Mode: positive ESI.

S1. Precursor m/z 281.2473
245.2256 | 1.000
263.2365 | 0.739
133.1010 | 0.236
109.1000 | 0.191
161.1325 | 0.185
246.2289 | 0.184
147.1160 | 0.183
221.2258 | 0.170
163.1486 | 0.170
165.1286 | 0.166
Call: C18H33O2+; most likely C18H32O2 as [M+H]+. No structure assigned. Retention 8.1 min.
Peak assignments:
- 109.1000 = C8H13+
- 133.1010 = C10H13+
- 147.1160 = C11H15+
- 163.1486 = C12H19+
- 221.2258 = C16H29+
- 245.2256 = C18H29+
- 263.2365 = C18H31O+

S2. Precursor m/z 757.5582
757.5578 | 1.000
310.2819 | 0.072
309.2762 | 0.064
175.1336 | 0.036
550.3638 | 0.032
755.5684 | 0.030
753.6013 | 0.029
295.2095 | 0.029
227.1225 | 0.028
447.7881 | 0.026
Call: Ion formula probably C44H78NaO8+. Another ion of the same compound would help confirm this. Retention 12.4 min.

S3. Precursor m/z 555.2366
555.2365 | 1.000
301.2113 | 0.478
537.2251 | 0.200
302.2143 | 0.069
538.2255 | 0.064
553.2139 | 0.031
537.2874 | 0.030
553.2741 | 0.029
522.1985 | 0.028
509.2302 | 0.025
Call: Ion formula probably C33H32N4NaO3+. Another ion of the same compound would help confirm this. Retention 8.7 min.

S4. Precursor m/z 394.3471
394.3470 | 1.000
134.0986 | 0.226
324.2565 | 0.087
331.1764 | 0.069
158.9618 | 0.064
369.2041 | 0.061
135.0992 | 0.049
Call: Ion formula probably C28H44N+. Retention 11.0 min.

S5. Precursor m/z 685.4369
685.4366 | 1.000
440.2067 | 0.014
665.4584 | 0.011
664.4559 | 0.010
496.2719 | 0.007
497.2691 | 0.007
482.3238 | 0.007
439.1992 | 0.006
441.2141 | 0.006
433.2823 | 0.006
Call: [M+Na]+ of C42H63O4P, probably Tris(2,4-di-tert-butylphenyl)phosphate, CC(C)(C)c1ccc(OP(=O)(Oc2ccc(C(C)(C)C)cc2C(C)(C)C)Oc2ccc(C(C)(C)C)cc2C(C)(C)C)c(C(C)(C)C)c1. Another ion of the same compound would help confirm this. Retention 11.2 min.
Peak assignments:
- 433.2823 = C24H43NaO3P+
- 439.1992 = C24H33NaO4P+
- 440.2067 = C24H34NaO4P+•
- 441.2141 = C24H35NaO4P+
- 685.4366 = precursor

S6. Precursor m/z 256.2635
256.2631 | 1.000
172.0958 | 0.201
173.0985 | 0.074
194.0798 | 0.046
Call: Ion formula probably C16H34NO+. Retention 7.7 min.

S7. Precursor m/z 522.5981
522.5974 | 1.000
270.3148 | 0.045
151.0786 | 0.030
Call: The ion is C36H76N+. This scan alone may not settle the call. Retention 10.8 min.
Peak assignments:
- 270.3148 = C18H40N+
- 522.5974 = precursor

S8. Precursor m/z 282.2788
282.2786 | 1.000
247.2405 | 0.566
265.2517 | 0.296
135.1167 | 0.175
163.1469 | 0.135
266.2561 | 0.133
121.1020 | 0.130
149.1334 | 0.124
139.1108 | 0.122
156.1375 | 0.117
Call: A weak lead: FA 18:1 amide, C18H35NO, [M+H]+. Retention 7.9 min.
Peak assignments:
- 121.1020 = C9H13+
- 135.1167 = C10H15+
- 139.1108 = C9H15O+
- 149.1334 = C11H17+
- 156.1375 = C9H18NO+
- 247.2405 = C18H31+
- 265.2517 = C18H33O+
- 282.2786 = precursor

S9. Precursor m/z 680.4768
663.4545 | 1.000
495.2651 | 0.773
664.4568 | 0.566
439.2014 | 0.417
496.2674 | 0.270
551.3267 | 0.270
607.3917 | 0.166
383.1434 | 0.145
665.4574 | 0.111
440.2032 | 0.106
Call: [M+NH4]+ of C42H63O4P, probably Tris(2,4-di-tert-butylphenyl)phosphate, CC(C)(C)c1ccc(OP(=O)(Oc2ccc(C(C)(C)C)cc2C(C)(C)C)Oc2ccc(C(C)(C)C)cc2C(C)(C)C)c(C(C)(C)C)c1. Likely class: Organic phosphoric acids and derivatives. Retention 11.2 min.
Structure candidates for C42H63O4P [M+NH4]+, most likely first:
- Tris(2,4-di-tert-butylphenyl)phosphate, CC(C)(C)c1ccc(OP(=O)(Oc2ccc(C(C)(C)C)cc2C(C)(C)C)Oc2ccc(C(C)(C)C)cc2C(C)(C)C)c(C(C)(C)C)c1 84%
- something else 16%
Peak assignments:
- 439.2014 = C26H32O4P+
- 495.2651 = C30H40O4P+
- 551.3267 = C34H48O4P+
- 607.3917 = C38H56O4P+
- 663.4545 = C42H64O4P+
- 664.4568 = C42H65O4P+•

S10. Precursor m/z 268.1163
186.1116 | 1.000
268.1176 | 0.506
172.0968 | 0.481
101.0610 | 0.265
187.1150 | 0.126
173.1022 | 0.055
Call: Formula candidates: C13H18NO5+, score 0.08. Retention 11.9 min.

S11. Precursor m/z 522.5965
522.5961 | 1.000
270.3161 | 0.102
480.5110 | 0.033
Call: The ion is C36H76N+. This scan alone may not settle the call. Retention 10.3 min.
Peak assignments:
- 270.3161 = C18H40N+
- 522.5961 = precursor

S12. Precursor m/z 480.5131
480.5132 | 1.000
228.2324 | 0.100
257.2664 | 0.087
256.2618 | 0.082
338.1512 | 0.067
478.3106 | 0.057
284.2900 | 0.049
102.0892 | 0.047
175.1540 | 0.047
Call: C32H66NO+; most likely C32H65NO as [M+H]+. No structure assigned. Retention 10.5 min.

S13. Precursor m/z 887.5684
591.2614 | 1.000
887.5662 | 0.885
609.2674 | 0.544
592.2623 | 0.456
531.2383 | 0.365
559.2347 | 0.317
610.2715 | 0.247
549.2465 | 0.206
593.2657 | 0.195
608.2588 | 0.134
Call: Ion formula probably C55H75N4O6+. This scan alone may not settle the call. Retention 10.9 min.
Structure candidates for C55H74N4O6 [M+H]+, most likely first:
- Bacteriochlorophyll B, CC=C1c2cc3[nH]c4c(c3C)C(=O)C(C(=O)OC)c4c3nc(cc4[nH]c(cc(n2)C1C)c(C(C)=O)c4C)C(C)C3CCC(=O)OCC=C(C)CCCC(C)CCCC(C)CCCC(C)C 17%
- C=Cc1c2[nH]c(c1C)C=C1NC(=C3c4[nH]c(c(C)c4C(=O)C3C(=O)OC)C=c3[nH]c(c(C=O)c3CC)=C2)C(CCC(=O)OCC=C(C)CCCC(C)CCCC(C)CCCC(C)C)C1C 3%
- something else 80%
Peak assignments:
- 531.2383 = C33H31N4O3+
- 549.2465 = C33H33N4O4+
- 559.2347 = C34H31N4O4+
- 591.2614 = C35H35N4O5+
- 608.2588 = C35H36N4O6+•
- 609.2674 = C35H37N4O6+
- 887.5662 = precursor

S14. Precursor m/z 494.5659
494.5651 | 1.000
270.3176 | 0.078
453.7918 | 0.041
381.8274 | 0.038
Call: The ion is C34H72N+. This scan alone may not settle the call. Retention 11.1 min.

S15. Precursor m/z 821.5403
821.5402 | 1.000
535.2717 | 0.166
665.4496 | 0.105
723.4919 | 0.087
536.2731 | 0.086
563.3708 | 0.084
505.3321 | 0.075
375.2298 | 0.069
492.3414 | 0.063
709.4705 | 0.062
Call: Not annotated. Retention 10.9 min.

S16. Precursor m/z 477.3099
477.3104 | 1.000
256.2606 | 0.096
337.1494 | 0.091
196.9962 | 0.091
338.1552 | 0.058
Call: The ion is C26H47NaO4P+. This scan alone may not settle the call. Retention 10.6 min.

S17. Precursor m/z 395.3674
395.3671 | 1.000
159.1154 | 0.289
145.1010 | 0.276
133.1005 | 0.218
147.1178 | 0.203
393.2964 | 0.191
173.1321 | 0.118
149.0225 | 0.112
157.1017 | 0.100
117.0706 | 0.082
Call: Ion formula probably C29H47+. Retention 10.0 min.
Structure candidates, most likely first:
- Ikshusterol, CCC(CCC(C)C1CCC2C3C(O)C=C4CC(O)CCC4(C)C3CCC12C)C(C)C as [M+H-2H2O]+ 19%
- Stigmast-4-ene-3,6-diol, CCC(CCC(C)C1CCC2C3CC(O)C4=CC(O)CCC4(C)C3CCC12C)C(C)C as [M+H-2H2O]+ 4%
- CCC(CCC(C)C1CCC2C3C=CC4=CC=CCC4(C)C3CCC12C)C(C)C as [M+H]+ 4%
- something else 73%
Peak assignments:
- 117.0706 = C9H9+
- 133.1005 = C10H13+
- 145.1010 = C11H13+
- 147.1178 = C11H15+
- 157.1017 = C12H13+
- 173.1321 = C13H17+
- 395.3671 = precursor

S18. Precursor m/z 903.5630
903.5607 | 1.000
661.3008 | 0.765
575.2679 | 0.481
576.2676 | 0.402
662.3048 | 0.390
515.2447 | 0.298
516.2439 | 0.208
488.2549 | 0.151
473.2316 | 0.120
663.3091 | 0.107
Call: [M+H]+ of C55H74N4O7; a weak lead is C=Cc1c(C)c2cc3nc(c4c5nc(cc6[nH]c(cc1[nH]2)c(C)c6CC)C(C)=C5C(=O)OC4(O)C(=O)OC)C(CCC(=O)OCC=C(C)CCCC(C)CCCC(C)CCCC(C)C)C3C or something close to it. This scan alone may not settle the call. Retention 11.5 min.
Structure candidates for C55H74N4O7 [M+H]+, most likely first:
- C=Cc1c(C)c2cc3nc(c4c5nc(cc6[nH]c(cc1[nH]2)c(C)c6CC)C(C)=C5C(=O)OC4(O)C(=O)OC)C(CCC(=O)OCC=C(C)CCCC(C)CCCC(C)CCCC(C)C)C3C 57%
- something else 43%
Peak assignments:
- 516.2439 = C34H32N2O3+•
- 575.2679 = C35H35N4O4+
- 576.2676 = C32H38N3O7+
- 661.3008 = C39H41N4O6+
- 903.5607 = precursor

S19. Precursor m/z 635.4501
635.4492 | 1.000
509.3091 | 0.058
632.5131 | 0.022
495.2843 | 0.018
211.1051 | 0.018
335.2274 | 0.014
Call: The ion is C35H64NaO8+. This scan alone may not settle the call. Retention 11.0 min.

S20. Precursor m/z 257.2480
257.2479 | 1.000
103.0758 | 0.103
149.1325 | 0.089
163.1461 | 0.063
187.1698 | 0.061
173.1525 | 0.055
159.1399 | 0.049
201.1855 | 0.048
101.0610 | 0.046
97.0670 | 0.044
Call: The ion is C16H33O2+. This scan alone may not settle the call. Retention 8.7 min.

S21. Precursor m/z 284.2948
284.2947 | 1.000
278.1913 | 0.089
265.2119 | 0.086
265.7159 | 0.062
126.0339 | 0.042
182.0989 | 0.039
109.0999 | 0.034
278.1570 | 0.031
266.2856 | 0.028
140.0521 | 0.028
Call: C18H38NO+; most likely C18H37NO as [M+H]+. No structure assigned. Retention 10.2 min.

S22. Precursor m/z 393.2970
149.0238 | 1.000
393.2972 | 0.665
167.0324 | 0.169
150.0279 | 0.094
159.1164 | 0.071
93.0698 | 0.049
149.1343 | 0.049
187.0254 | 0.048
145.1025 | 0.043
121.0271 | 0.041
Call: C22H42NaO4+; most likely C22H42O4 as [M+Na]+. No structure assigned. Retention 9.9 min.

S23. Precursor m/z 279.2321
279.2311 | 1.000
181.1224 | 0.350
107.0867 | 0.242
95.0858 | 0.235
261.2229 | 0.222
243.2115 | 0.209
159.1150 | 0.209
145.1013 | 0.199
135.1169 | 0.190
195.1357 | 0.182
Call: Likely the lipid FA 18:3 (C18H30O2, [M+H]+). Retention 7.5 min.

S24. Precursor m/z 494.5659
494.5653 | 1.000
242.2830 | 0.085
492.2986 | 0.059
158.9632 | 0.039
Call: The ion is C34H72N+. Retention 12.1 min.

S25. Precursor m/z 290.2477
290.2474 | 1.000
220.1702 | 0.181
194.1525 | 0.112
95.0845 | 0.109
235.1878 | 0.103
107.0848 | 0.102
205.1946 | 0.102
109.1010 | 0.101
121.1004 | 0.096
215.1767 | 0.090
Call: Ion formula probably C19H32NO+. Retention 7.4 min.
Peak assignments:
- 95.0845 = C7H11+
- 107.0848 = C8H11+
- 109.1010 = C8H13+
- 121.1004 = C9H13+
- 205.1946 = C15H25+
- 220.1702 = C14H22NO+
- 290.2474 = precursor

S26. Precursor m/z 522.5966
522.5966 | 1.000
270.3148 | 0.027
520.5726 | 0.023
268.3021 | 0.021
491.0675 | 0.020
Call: The ion is C36H76N+. Retention 10.3 min.

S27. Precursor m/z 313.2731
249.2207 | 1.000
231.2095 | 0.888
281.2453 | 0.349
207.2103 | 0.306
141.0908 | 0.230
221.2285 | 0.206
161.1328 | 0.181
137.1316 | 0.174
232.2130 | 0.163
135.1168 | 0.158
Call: Ion formula probably C19H37O3+. Retention 8.9 min.
Peak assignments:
- 135.1168 = C10H15+
- 137.1316 = C10H17+
- 141.0908 = C8H13O2+
- 161.1328 = C12H17+
- 207.2103 = C15H27+
- 231.2095 = C17H27+
- 249.2207 = C17H29O+

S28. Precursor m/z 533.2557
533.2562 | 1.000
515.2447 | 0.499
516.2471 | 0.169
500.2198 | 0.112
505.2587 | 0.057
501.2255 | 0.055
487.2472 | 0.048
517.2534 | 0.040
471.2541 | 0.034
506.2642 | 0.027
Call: C33H33N4O3+; most likely C33H32N4O3 as [M+H]+. No structure assigned. Retention 8.6 min.
Peak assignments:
- 471.2541 = C32H31N4+
- 487.2472 = C32H31N4O+
- 500.2198 = C32H28N4O2+•
- 505.2587 = C32H33N4O2+
- 515.2447 = C33H31N4O2+
- 533.2562 = precursor

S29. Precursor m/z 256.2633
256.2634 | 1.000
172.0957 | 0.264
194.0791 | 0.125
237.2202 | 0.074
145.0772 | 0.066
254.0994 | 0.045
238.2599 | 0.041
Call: Ion formula probably C16H34NO+. This scan alone may not settle the call. Retention 9.1 min.

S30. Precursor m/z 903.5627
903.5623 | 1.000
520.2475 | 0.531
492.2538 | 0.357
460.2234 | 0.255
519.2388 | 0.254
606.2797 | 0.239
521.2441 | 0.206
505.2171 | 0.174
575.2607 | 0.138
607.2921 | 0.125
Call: C55H75N4O7+; most likely C55H74N4O7 as [M+H]+. No structure assigned. This scan alone may not settle the call. Retention 10.6 min.
Peak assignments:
- 460.2234 = C27H30N3O4+
- 492.2538 = C33H34NO3+
- 505.2171 = C28H31N3O6+•
- 521.2441 = C33H33N2O4+
- 575.2607 = C32H37N3O7+•
- 606.2797 = C36H38N4O5+•
- 607.2921 = C36H39N4O5+
- 903.5623 = precursor

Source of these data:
Organism or sample type: Cyanobacteria
Mass spectrometer: maXis
Project: Cyanobacteria Plate 32 33 34
